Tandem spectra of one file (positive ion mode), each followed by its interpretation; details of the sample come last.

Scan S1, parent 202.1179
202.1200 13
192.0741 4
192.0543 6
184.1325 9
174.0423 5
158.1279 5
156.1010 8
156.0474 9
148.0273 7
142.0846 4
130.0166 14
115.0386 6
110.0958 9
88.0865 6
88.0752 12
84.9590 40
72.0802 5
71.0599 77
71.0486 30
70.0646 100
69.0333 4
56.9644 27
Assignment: Tentatively 2-Oxo-5-(3,3-dimethylguanidine-1-yl)pentanoic acid, CN(C)C(N)=NCCCC(=O)C(=O)O or a related isomer (C8H15N3O3, [M+H]+). Observed at 173 s.
Candidates for C8H15N3O3 [M+H]+, with the chance of each: 2-Oxo-5-(3,3-dimethylguanidine-1-yl)pentanoic acid, CN(C)C(N)=NCCCC(=O)C(=O)O: 0.44 | 5-(3,3'-dimethylguanidino)-2-oxopentanoate, CN=C(NC)NCCCC(=O)C(=O)O: 0.07 | not listed: 0.49
Fragment ions: m/z 69.0333 C4H5O+ | m/z 70.0646 C4H8N+ | m/z 71.0486 C4H7O+ | m/z 71.0599 C3H7N2+ | m/z 72.0802 C4H10N+ | m/z 88.0752 C4H10NO+ | m/z 88.0865 C3H10N3+ | m/z 110.0958 C7H12N+ | m/z 115.0386 C5H7O3+ | m/z 142.0846 C7H12NO2+ | m/z 158.1279 C7H16N3O+

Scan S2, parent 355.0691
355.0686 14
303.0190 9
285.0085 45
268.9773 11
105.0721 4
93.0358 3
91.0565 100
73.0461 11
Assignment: Reads as siloxane background ion. Observed at 173 s.

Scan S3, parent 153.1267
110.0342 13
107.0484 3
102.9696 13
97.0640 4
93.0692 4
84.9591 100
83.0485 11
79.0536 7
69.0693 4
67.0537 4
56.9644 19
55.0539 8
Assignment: C10H17O+; most likely C10H16O as [M+H]+. No structure assigned. Some main peaks are unassigned, so the spectrum may be mixed. Observed at 174 s.

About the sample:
Species: Homo sapiens
Instrument: Orbitrap Fusion Lumos
Preparation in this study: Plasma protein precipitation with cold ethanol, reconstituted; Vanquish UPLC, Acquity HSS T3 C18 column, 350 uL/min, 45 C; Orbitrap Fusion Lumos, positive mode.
This injection: material: plasma (NIST SRM 1950); method: C18 HSS T3, positive mode; extract: cold ethanol protein precipitation
Project: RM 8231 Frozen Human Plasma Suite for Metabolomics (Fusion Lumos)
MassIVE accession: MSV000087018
